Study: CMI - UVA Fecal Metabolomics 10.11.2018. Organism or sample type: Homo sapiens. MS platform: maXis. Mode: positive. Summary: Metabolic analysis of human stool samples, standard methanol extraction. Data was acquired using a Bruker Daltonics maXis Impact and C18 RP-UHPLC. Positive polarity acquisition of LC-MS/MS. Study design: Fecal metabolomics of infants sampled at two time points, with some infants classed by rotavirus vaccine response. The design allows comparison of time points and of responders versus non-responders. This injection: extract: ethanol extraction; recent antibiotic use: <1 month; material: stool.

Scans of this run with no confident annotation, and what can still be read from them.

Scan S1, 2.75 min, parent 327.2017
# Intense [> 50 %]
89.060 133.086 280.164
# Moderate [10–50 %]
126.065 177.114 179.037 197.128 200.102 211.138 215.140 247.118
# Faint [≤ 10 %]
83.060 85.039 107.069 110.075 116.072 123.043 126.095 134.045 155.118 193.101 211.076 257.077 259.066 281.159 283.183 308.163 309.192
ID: Tentatively heptaethylene glycol, OCCOCCOCCOCCOCCOCCOCCO (C14H30O8, [M+H]+). Class: Organooxygen compounds. Confidence 0.56.
Possible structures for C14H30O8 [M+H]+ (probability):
heptaethylene glycol, OCCOCCOCCOCCOCCOCCOCCO (56%)
not listed (44%)
Peak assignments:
89.060 C4H9O2+
133.086 C6H13O3+ (loss of C8H18O5)
247.118 C11H19O6+ (loss of C3H12O2)
281.159 C12H25O7+ (loss of C2H6O)
309.192 C14H29O7+ (loss of H2O)

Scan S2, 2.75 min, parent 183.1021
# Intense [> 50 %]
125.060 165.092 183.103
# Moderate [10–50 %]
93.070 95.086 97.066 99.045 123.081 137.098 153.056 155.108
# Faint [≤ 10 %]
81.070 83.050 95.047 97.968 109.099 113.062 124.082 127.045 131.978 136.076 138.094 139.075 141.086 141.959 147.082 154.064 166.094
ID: Ion C10H15O3+, likely [M+H]+ of C10H14O3; structure open. Confidence 0.86.
Peak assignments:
81.070 C6H9+ (loss of C4H6O3)
93.070 C7H9+ (loss of C3H6O3)
95.086 C7H11+ (loss of C3H4O3)
97.066 C6H9O+ (loss of C4H6O2)
99.045 C5H7O2+ (loss of C5H8O)
123.081 C8H11O+ (loss of C2H4O2)
125.060 C7H9O2+ (loss of C3H6O)
139.075 C8H11O2+ (loss of C2H4O)
165.092 C10H13O2+ (loss of H2O)
183.103 C10H15O3+ (precursor)

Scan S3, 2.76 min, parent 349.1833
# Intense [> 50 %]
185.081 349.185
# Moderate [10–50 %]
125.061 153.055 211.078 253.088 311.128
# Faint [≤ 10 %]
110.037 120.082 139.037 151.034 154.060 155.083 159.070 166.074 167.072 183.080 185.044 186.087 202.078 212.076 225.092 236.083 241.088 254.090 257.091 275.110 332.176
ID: Tentatively heptaethylene glycol, OCCOCCOCCOCCOCCOCCOCCO (C14H30O8, [M+Na]+). This ion alone may not settle the call. Confidence 0.52.
Peak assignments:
125.061 C7H9O2+
153.055 C8H9O3+ (loss of C6H21NaO5)
185.081 C9H13O4+ (loss of C5H17NaO4)
349.185 C14H30NaO8+ (precursor)

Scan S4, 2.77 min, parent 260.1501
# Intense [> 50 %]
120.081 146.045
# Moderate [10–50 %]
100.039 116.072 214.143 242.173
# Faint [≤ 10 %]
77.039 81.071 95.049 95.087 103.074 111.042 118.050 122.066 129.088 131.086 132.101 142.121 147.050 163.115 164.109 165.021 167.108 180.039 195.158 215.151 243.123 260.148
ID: Ion C12H22NO5+, likely [M+H]+ of C12H21NO5; structure open. A better scan would help confirm this. Confidence 0.72.
Peak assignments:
77.039 C6H5+ (loss of C6H17NO5)
81.071 C6H9+ (loss of C6H13NO5)
95.049 C6H7O+ (loss of C6H15NO4)
100.039 C4H6NO2+ (loss of C8H16O3)
118.050 C4H8NO3+ (loss of C8H14O2)
120.081 C8H10N+ (loss of C4H12O5)
131.086 C10H11+ (loss of C2H11NO5)
132.101 C6H14NO2+ (loss of C6H8O3)
146.045 C5H8NO4+ (loss of C7H14O)
167.108 C10H15O2+ (loss of C2H7NO3)
214.143 C11H20NO3+ (loss of CH2O2)
243.123 C12H19O5+ (loss of NH3)
260.148 C12H22NO5+ (precursor)

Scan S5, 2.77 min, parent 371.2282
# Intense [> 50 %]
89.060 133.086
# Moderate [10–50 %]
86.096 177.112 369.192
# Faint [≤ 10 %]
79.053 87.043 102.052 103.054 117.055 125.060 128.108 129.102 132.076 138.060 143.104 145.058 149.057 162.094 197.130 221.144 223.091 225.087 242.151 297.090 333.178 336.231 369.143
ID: Small ions: 128.108 C7H14NO+, 125.060 C7H9O2+, 117.055 C5H9O3+, 103.054 C8H7+, 89.060 C4H9O2+, 86.096 C5H12N+. Commonly read as 89.060 (polyethylene glycol unit), though other structures fit. No confident formula. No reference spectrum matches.

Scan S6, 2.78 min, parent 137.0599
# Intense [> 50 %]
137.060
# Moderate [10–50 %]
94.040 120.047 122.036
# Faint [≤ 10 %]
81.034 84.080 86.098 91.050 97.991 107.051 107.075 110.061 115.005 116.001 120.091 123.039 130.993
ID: Small ions: 94.040 C4H4N3+, 81.034 C5H5O+. No confident formula. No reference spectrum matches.

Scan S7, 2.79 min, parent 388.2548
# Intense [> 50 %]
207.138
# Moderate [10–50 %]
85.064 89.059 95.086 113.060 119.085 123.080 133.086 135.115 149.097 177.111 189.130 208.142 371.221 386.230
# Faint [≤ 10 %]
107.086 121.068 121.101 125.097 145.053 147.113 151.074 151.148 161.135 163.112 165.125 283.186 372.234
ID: Likely Octaethylene glycol, OCCOCCOCCOCCOCCOCCOCCOCCO (C16H34O9, [M+NH4]+). Confidence 0.79.
Possible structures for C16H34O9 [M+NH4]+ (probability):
Octaethylene glycol, OCCOCCOCCOCCOCCOCCOCCOCCO (79%)
not listed (21%)
Peak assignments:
85.064 C5H9O+
89.059 C4H9O2+ from *CCOCCO
95.086 C7H11+
107.086 C8H11+
113.060 C6H9O2+
119.085 C9H11+
121.101 C9H13+
123.080 C8H11O+
125.097 C8H13O+
133.086 C6H13O3+ from *CCOCCOCCO
151.148 C11H19+
163.112 C11H15O+
177.111 C8H17O4+ from *CCOCCOCCOCCO
207.138 C13H19O2+ (loss of C3H19NO7)

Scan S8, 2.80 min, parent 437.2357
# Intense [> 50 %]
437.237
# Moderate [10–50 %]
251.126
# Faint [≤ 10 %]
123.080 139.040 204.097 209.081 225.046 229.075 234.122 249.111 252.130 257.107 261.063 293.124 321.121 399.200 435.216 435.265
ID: Tentative composition C18H38NaO10+. This ion alone may not settle the call.
